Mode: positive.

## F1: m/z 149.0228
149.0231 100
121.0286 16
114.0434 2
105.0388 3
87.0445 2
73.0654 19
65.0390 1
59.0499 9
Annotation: Composition C8H5O3+; not identified further. This scan alone may not settle the call. It comes off at 850 s.

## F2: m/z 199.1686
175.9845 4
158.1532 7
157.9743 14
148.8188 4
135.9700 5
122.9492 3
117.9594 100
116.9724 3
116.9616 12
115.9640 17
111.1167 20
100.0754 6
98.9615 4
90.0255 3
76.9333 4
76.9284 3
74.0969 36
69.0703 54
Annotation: Composition C12H23O2+; not identified further. Some main peaks are unassigned, so the spectrum may be mixed. It comes off at 851 s.

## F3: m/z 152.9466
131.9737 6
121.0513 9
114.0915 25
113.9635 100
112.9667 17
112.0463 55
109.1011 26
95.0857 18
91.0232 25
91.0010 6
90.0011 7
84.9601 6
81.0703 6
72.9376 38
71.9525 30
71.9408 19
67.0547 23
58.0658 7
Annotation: No formula scored well. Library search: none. It comes off at 855 s.

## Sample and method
Listed for the study as a whole: Bacteria, Fungi
Mass spectrometer: Q Exactive Plus
Setting: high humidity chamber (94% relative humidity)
Material: building material coupon swab
Dataset: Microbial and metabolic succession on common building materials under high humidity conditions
Keywords: metabolomics, built environment
Repository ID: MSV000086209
